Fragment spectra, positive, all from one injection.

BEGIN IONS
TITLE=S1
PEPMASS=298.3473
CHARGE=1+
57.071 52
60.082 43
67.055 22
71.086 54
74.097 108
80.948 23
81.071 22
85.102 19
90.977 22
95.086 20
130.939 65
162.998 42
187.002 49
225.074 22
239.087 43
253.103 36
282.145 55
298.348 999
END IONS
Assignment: The ion is C20H44N+. It comes off at 23.7 min.

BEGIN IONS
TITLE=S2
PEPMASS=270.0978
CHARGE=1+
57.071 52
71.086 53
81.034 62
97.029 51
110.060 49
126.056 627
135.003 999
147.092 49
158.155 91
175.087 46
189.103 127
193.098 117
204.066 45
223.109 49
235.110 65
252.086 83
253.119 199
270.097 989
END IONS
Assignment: Best ion formula, uncertain: C12H16NO6+. The call may need more than this one scan. It comes off at 23.6 min.

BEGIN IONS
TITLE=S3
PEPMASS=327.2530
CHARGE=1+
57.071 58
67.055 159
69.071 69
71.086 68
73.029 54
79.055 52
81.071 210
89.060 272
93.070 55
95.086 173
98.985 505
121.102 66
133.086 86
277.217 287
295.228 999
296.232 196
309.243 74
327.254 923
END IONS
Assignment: Best ion formula, uncertain: C19H35O4+. The call may need more than this one scan. It comes off at 23.7 min.
Annotated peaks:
- m/z 57.071 C4H9+
- m/z 67.055 C5H7+
- m/z 69.071 C5H9+
- m/z 71.086 C5H11+
- m/z 73.029 C3H5O2+
- m/z 79.055 C6H7+
- m/z 81.071 C6H9+
- m/z 93.070 C7H9+
- m/z 95.086 C7H11+
- m/z 121.102 C9H13+
- m/z 277.217 C18H29O2+ (loss of CH6O2)
- m/z 295.228 C18H31O3+ (loss of CH4O)
- m/z 309.243 C19H33O3+ (loss of H2O)
- m/z 327.254 C19H35O4+ precursor

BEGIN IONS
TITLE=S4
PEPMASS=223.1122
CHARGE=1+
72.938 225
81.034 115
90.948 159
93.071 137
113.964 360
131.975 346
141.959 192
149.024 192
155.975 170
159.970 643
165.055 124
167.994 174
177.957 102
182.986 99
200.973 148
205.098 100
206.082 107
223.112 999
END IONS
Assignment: No confident formula. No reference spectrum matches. It comes off at 23.7 min.

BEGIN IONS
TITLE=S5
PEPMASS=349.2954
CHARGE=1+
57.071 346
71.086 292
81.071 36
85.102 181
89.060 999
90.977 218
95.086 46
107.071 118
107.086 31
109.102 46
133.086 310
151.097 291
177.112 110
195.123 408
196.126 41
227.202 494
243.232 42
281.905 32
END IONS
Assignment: [M+H]+ of C19H40O5; a weak lead is 2-[2-[2-(2-undecoxyethoxy)ethoxy]ethoxy]ethanol, CCCCCCCCCCCOCCOCCOCCOCCO or something close to it. It comes off at 23.7 min.
Possible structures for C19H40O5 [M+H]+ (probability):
- 2-[2-[2-(2-undecoxyethoxy)ethoxy]ethoxy]ethanol, CCCCCCCCCCCOCCOCCOCCOCCO 69%
- other 31%
Annotated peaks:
- m/z 57.071 C4H9+
- m/z 71.086 C5H11+
- m/z 85.102 C6H13+
- m/z 95.086 C7H11+
- m/z 107.071 C4H11O3+
- m/z 109.102 C8H13+
- m/z 151.097 C6H15O4+
- m/z 195.123 C8H19O5+
- m/z 243.232 C15H31O2+

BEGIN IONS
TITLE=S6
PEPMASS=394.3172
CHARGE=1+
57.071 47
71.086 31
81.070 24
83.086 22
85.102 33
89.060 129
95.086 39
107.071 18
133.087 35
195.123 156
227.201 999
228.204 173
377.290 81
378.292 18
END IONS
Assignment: The ion is C20H44NO6+. Much of the strong signal is not assigned to this ion. It comes off at 23.6 min.

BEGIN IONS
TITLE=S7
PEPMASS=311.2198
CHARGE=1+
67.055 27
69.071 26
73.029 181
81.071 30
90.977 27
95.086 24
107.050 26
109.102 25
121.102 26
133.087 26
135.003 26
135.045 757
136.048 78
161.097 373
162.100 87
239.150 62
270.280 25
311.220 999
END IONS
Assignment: Likely formula C16H32O4 ([M+Na]+, ion C16H32NaO4+). It comes off at 23.6 min.

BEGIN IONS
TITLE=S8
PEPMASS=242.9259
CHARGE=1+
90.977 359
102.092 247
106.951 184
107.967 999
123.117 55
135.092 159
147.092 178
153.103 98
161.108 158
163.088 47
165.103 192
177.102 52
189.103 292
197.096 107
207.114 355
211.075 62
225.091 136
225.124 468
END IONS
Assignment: No confident formula. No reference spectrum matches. It comes off at 23.6 min.

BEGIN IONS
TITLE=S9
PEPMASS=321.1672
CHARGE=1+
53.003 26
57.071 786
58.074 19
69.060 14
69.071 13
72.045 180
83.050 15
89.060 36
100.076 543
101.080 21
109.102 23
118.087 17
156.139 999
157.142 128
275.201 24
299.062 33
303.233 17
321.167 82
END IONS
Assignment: Low-mass fragments fit 156.139 C9H18NO+, 100.076 C5H10NO+. No confident formula. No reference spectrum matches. It comes off at 23.6 min.

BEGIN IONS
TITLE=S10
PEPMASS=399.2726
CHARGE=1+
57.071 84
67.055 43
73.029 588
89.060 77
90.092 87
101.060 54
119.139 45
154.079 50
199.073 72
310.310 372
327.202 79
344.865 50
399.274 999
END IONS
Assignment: Best ion formula, uncertain: C20H40NaO6+. It comes off at 23.6 min.
Possible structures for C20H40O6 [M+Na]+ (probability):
- 2-(hydroxymethyl)-6-tetradecoxyoxane-3,4,5-triol, CCCCCCCCCCCCCCOC1OC(CO)C(O)C(O)C1O 36%
- other 64%
Annotated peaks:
- m/z 57.071 C4H9+
- m/z 67.055 C5H7+
- m/z 73.029 C3H5O2+
- m/z 89.060 C4H9O2+
- m/z 101.060 C5H9O2+
- m/z 399.274 C20H40NaO6+ precursor

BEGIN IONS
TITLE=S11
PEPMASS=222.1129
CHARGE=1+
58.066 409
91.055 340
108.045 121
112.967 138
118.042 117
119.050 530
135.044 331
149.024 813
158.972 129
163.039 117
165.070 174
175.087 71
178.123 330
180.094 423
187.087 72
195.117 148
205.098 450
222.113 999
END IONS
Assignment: Likely formula C12H15NO3 ([M+H]+, ion C12H16NO3+). It comes off at 23.8 min.
Annotated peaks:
- m/z 58.066 C3H8N+
- m/z 91.055 C7H7+
- m/z 108.045 C6H6NO+
- m/z 118.042 C8H6O+•
- m/z 119.050 C8H7O+
- m/z 135.044 C8H7O2+ (loss of C4H9NO)
- m/z 149.024 C8H5O3+ (loss of C4H11N)
- m/z 163.039 C9H7O3+ (loss of C3H9N)
- m/z 178.123 C11H16NO+ (loss of CO2)
- m/z 222.113 C12H16NO3+ precursor

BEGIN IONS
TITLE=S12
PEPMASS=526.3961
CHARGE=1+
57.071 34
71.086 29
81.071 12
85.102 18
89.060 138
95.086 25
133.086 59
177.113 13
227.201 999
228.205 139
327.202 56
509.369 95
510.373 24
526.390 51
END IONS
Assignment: [M+NH4]+ of C26H52O9; probably CCCCCCCCCCCC(=O)OCCOCCOCCOCCOCCOCCOCCO or a near isomer. It comes off at 23.6 min.
Possible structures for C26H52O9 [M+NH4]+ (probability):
- CCCCCCCCCCCC(=O)OCCOCCOCCOCCOCCOCCOCCO 74%
- other 26%
Annotated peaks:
- m/z 89.060 C4H9O2+
- m/z 133.086 C6H13O3+
- m/z 227.201 C14H27O2+
- m/z 327.202 C14H31O8+

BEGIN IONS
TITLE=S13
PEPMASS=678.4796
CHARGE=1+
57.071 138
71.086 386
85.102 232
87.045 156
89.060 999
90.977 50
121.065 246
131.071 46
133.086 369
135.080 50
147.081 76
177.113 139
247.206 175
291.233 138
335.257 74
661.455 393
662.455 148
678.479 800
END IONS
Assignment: [M+NH4]+ of C35H64O11; a weak lead is CC(C)CCCCCCc1ccc(OCCOCCOCCOCCOCCOCCOCCOCCOCCOCCO)cc1 or something close to it. It comes off at 23.7 min.
Possible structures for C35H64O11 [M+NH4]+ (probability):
- CCCCCCCCCc1ccc(OCCOCCOCCOCCOCCOCCOCCOCCOCCOCCO)cc1 29%
- CCCCCCC(C)(C)c1ccc(OCCOCCOCCOCCOCCOCCOCCOCCOCCOCCO)cc1 14%
- CC(C)C(C)CC(C)(C)c1ccc(OCCOCCOCCOCCOCCOCCOCCOCCOCCOCCO)cc1 6%
- CC(C)CCCCCCc1ccc(OCCOCCOCCOCCOCCOCCOCCOCCOCCOCCO)cc1 3%
- other 48%
Annotated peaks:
- m/z 57.071 C4H9+
- m/z 71.086 C5H11+
- m/z 85.102 C6H13+
- m/z 87.045 C4H7O2+
- m/z 89.060 C4H9O2+
- m/z 121.065 C8H9O+
- m/z 131.071 C6H11O3+
- m/z 133.086 C6H13O3+
- m/z 135.080 C9H11O+
- m/z 147.081 C10H11O+
- m/z 177.113 C8H17O4+
- m/z 247.206 C17H27O+
- m/z 291.233 C19H31O2+
- m/z 661.455 C35H65O11+ (loss of NH3)
- m/z 678.479 C35H68NO11+ precursor

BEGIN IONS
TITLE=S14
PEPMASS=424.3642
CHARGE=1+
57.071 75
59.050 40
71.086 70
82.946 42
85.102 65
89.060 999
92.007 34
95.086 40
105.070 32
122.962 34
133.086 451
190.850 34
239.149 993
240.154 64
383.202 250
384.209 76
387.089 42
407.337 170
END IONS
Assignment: [M+NH4]+ of C22H46O6; probably Laureth-5, CCCCCCCCCCCCOCCOCCOCCOCCOCCO or a near isomer. It comes off at 23.6 min.
Possible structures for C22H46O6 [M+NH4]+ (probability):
- Laureth-5, CCCCCCCCCCCCOCCOCCOCCOCCOCCO 23%
- CCCCCCCCCCC(C)OCCOCCOCCOCCOCCO 17%
- CCCCCCCCCC(CC)OCCOCCOCCOCCOCCO 9%
- CCCCCCCC(CCCC)OCCOCCOCCOCCOCCO 4%
- other 47%
Annotated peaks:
- m/z 57.071 C4H9+
- m/z 71.086 C5H11+
- m/z 85.102 C6H13+
- m/z 239.149 C10H23O6+

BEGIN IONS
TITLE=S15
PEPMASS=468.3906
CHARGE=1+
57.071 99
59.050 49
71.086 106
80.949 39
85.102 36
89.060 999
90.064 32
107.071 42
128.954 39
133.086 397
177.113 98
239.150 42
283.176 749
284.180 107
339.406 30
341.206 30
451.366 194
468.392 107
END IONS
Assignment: [M+NH4]+ of C24H50O7; a weak lead is Hexaethylene glycol monododecyl ether, CCCCCCCCCCCCOCCOCCOCCOCCOCCOCCO or something close to it. Class: Organooxygen compounds. It comes off at 23.6 min.
Possible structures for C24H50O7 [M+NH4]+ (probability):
- Hexaethylene glycol monododecyl ether, CCCCCCCCCCCCOCCOCCOCCOCCOCCOCCO 37%
- other 63%
Annotated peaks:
- m/z 57.071 C4H9+
- m/z 59.050 C3H7O+
- m/z 71.086 C5H11+
- m/z 107.071 C4H11O3+
- m/z 239.150 C10H23O6+
- m/z 283.176 C12H27O7+
- m/z 451.366 C24H51O7+ (loss of NH3)
- m/z 468.392 C24H54NO7+ precursor

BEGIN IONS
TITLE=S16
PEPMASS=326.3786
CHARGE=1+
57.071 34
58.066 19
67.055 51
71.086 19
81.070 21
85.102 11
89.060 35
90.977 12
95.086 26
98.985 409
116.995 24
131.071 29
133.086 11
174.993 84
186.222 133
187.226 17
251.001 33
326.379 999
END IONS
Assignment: The ion is C22H48N+. It comes off at 23.8 min.

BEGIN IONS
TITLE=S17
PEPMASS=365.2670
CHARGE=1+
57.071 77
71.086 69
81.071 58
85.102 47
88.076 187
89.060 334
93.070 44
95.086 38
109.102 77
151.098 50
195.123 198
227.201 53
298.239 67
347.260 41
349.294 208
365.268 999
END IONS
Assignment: Best ion formula, uncertain: C20H38NaO4+. It comes off at 23.6 min.
Annotated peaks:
- m/z 57.071 C4H9+
- m/z 71.086 C5H11+
- m/z 81.071 C6H9+
- m/z 85.102 C6H13+
- m/z 93.070 C7H9+
- m/z 95.086 C7H11+
- m/z 109.102 C8H13+
- m/z 151.098 C6H15O4+
- m/z 227.201 C14H27O2+
- m/z 365.268 C20H38NaO4+ precursor

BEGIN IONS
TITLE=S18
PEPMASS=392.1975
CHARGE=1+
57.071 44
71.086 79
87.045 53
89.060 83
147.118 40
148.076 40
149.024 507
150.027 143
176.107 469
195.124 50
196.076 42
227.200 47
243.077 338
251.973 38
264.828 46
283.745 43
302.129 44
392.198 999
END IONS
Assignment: Best ion formula, uncertain: C23H26N3O3+. It comes off at 23.8 min.
Annotated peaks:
- m/z 57.071 C4H9+
- m/z 71.086 C5H11+
- m/z 87.045 C4H7O2+
- m/z 147.118 C11H15+
- m/z 148.076 C9H10NO+
- m/z 149.024 C8H5O3+
- m/z 176.107 C11H14NO+
- m/z 196.076 C13H10NO+
- m/z 243.077 C13H11N2O3+
- m/z 392.198 C23H26N3O3+ precursor

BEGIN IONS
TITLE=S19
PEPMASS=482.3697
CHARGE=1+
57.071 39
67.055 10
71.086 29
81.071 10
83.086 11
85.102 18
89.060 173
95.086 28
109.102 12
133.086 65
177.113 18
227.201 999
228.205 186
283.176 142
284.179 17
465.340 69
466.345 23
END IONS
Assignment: [M+NH4]+ of C24H48O8; probably CCCCCCCCCCCC(=O)OCCOCCOCCOCCOCCOCCO or a near isomer. Class: Fatty Acyls. It comes off at 23.6 min.
Possible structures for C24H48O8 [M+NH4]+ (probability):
- CCCCCCCCCCCC(=O)OCCOCCOCCOCCOCCOCCO 75%
- other 25%
Annotated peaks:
- m/z 89.060 C4H9O2+
- m/z 133.086 C6H13O3+
- m/z 227.201 C14H27O2+
- m/z 283.176 C12H27O7+

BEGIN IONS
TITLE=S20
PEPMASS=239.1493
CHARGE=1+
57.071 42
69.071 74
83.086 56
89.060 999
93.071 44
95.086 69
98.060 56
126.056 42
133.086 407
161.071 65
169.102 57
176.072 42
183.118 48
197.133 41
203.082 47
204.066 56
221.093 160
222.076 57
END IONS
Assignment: Likely formula C10H22O6 ([M+H]+, ion C10H23O6+). It comes off at 23.7 min.
Possible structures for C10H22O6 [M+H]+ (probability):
- pentaethylene glycol, OCCOCCOCCOCCOCCO 43%
- other 57%
Annotated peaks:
- m/z 57.071 C4H9+
- m/z 69.071 C5H9+
- m/z 83.086 C6H11+
- m/z 89.060 C4H9O2+
- m/z 93.071 C7H9+
- m/z 95.086 C7H11+
- m/z 133.086 C6H13O3+

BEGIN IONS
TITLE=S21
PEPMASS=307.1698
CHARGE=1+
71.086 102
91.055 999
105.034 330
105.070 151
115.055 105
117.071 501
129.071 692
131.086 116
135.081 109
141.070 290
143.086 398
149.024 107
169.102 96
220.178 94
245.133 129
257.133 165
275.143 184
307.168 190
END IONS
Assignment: Likely formula C21H22O2 ([M+H]+, ion C21H23O2+). It comes off at 23.7 min.
Annotated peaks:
- m/z 71.086 C5H11+
- m/z 91.055 C7H7+
- m/z 105.034 C7H5O+
- m/z 105.070 C8H9+
- m/z 115.055 C9H7+
- m/z 117.071 C9H9+
- m/z 129.071 C10H9+
- m/z 131.086 C10H11+
- m/z 135.081 C9H11O+
- m/z 141.070 C11H9+
- m/z 143.086 C11H11+
- m/z 169.102 C13H13+
- m/z 245.133 C19H17+ (loss of C2H6O2)
- m/z 307.168 C21H23O2+ precursor

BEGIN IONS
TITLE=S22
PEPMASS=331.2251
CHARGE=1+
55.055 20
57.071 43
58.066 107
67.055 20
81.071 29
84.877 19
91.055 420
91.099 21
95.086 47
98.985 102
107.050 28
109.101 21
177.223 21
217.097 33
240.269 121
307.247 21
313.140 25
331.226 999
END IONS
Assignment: Low-mass fragments fit 109.101 C8H13+, 107.050 C7H7O+, 95.086 C7H11+, 91.055 C7H7+, 81.071 C6H9+. Possible markers: 91.055 (benzyl or tropylium). No confident formula. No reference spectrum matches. It comes off at 23.5 min.

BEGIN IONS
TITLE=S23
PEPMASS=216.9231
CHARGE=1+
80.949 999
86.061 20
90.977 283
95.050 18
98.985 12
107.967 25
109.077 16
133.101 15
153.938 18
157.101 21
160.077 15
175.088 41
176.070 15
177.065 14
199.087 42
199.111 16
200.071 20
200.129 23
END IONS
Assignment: Likely salt cluster ion: C2H2O4ClNa4+. It comes off at 23.5 min.

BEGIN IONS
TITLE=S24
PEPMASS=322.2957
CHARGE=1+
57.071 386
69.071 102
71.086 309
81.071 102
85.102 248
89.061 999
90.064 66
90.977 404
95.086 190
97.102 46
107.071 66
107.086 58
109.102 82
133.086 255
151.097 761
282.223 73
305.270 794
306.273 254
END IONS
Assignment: [M+NH4]+ of C17H36O4; a weak lead is 2-[2-(2-undecoxyethoxy)ethoxy]ethanol, CCCCCCCCCCCOCCOCCOCCO or something close to it. It comes off at 23.7 min.
Possible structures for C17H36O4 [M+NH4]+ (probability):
- 2-[2-(2-undecoxyethoxy)ethoxy]ethanol, CCCCCCCCCCCOCCOCCOCCO 63%
- 2-[2-[2-(8-methyldecoxy)ethoxy]ethoxy]ethanol, CCC(C)CCCCCCCOCCOCCOCCO 3%
- other 34%
Annotated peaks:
- m/z 57.071 C4H9+
- m/z 69.071 C5H9+
- m/z 71.086 C5H11+
- m/z 81.071 C6H9+
- m/z 85.102 C6H13+
- m/z 95.086 C7H11+
- m/z 97.102 C7H13+
- m/z 107.071 C4H11O3+
- m/z 107.086 C8H11+
- m/z 109.102 C8H13+
- m/z 151.097 C6H15O4+
- m/z 305.270 C17H37O4+ (loss of NH3)

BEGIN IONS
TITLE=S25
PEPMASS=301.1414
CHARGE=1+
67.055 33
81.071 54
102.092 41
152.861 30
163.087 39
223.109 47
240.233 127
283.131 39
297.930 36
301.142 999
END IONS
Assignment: The ion is C16H22NaO4+. This ion alone may not settle the call. It comes off at 23.8 min.

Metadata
Species: Cyrtopodium glutiniferum
Mass spectrometer: Q Exactive Plus
Preparation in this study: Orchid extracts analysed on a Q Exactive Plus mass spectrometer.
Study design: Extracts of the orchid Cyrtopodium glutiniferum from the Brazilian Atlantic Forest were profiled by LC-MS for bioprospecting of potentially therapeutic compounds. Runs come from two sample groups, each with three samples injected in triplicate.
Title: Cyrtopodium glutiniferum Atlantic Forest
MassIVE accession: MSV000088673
